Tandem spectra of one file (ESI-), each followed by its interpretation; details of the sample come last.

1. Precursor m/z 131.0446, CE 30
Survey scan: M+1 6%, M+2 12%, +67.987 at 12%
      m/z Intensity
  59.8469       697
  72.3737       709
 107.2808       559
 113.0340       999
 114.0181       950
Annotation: Ion formula probably C4H7N2O3-. Possibly formed in the source. Some main peaks are unassigned, so the spectrum may be mixed. Retention time: 9.0 min.

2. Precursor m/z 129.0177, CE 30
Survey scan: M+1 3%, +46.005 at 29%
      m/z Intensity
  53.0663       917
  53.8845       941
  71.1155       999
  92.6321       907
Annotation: Ion formula C5H5O4-; adduct and structure open. Possibly formed in the source. Some main peaks are unassigned, so the spectrum may be mixed. Retention time: 9.0 min.

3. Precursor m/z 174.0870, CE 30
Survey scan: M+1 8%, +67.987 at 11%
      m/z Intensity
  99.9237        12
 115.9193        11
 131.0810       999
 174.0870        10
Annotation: [M-H]- of C6H13N3O3, probably Citrulline, NC(=O)NCCCC(N)C(=O)O. Confidence 0.88. Retention time: 8.9 min.
Chance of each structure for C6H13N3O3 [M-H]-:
- Citrulline, NC(=O)NCCCC(N)C(=O)O 88%
- something else 12%
Annotated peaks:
- 174.0870 = precursor
- 131.0810 = C5H11N2O2- (HNCO lost)

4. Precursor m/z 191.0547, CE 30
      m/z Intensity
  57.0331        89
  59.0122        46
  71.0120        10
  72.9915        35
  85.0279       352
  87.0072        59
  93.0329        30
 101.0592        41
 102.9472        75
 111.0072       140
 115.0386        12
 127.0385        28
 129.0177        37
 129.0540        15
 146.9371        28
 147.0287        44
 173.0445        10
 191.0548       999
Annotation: [M-H]- of C7H12O6, probably Quinic acid, O=C(O)C1(O)CC(O)C(O)C(O)C1. Confidence 0.80. The spectrum may be mixed. Retention time: 9.0 min.
Chance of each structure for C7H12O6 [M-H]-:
- Quinic acid, O=C(O)C1(O)CC(O)C(O)C(O)C1 80%
- something else 20%
Annotated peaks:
- 191.0548 = precursor
- 147.0287 = C5H7O5- (C2H4O lost)
- 129.0540 = C6H9O3- (CH2O3 lost)
- 129.0177 = C5H5O4- (C2H6O2 lost)
- 127.0385 = C6H7O3- (CH2O2 + H2O lost)
- 111.0072 = C5H3O3- (C2H8O3 lost)
- 101.0592 = C5H9O2- (C2H2O4 lost)
- 93.0329 = C6H5O- (CH6O5 lost)
- 87.0072 = C3H3O3-
- 85.0279 = C4H5O2-
- 72.9915 = C2HO3-
- 59.0122 = C2H3O2- acetate or sugar cross-ring ion
- 57.0331 = C3H5O-

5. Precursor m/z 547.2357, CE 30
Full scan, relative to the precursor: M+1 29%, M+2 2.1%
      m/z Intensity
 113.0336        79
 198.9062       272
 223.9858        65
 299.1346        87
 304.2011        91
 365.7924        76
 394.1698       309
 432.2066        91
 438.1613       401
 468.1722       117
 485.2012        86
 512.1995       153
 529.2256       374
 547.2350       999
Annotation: Small ions: 113.0336 C4H5N2O2-. Formula candidates: C30H35N4O4S- 0.13. Retention time: 8.9 min.

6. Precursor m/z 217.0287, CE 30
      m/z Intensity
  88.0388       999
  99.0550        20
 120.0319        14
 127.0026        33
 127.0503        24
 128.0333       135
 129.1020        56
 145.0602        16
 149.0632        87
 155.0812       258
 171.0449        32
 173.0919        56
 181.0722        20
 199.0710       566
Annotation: Ion formula probably C5H12O7P-. The selected precursor is its M+2 isotope peak. The spectrum may be mixed. Retention time: 9.0 min.

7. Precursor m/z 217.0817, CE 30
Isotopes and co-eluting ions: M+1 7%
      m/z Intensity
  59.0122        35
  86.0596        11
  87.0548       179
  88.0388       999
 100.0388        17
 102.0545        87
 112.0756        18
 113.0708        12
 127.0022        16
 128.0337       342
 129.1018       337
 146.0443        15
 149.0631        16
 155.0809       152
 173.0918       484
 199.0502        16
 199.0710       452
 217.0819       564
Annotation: [M-H]- of C8H14N2O5; probably Alanine glutamate, CC(N)C(=O)NC(CCC(=O)O)C(=O)O or a near isomer. Confidence 0.76. Retention time: 9.0 min.
Chance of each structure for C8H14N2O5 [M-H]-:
- Alanine glutamate, CC(N)C(=O)NC(CCC(=O)O)C(=O)O 76%
- something else 24%
Annotated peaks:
- 217.0819 = precursor
- 199.0710 = C8H11N2O4- (H2O lost)
- 173.0918 = C7H13N2O3- (CO2 lost)
- 155.0809 = C7H11N2O2- (CH2O3 lost)
- 129.1018 = C6H13N2O- (C2O4 lost)
- 128.0337 = C5H6NO3- (C3H7NO2 lost)
- 102.0545 = C4H8NO2-
- 88.0388 = C3H6NO2-
- 87.0548 = C3H7N2O-

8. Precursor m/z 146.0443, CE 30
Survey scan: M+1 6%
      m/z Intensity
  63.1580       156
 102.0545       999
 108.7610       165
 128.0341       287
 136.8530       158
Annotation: Likely formula C5H9NO4 ([M-H]-, ion C5H8NO4-). Confidence 0.90. Retention time: 9.0 min.
Chance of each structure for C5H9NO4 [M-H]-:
- glutamic acid, NC(CCC(=O)O)C(=O)O 14%
- threo-beta-Methylaspartic acid, CC(C(=O)O)C(N)C(=O)O 3%
- something else 83%
Annotated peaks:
- 128.0341 = C5H6NO3- (H2O lost)
- 102.0545 = C4H8NO2- (CO2 lost)

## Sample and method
Organism: Homo sapiens
Mass spectrometer: Thermo Q Exactive Plus Orbitrap
Run details: method: HILIC, negative mode; time: time point 4; material: jejunum lumen supernatant; factor: Time point 4
Project: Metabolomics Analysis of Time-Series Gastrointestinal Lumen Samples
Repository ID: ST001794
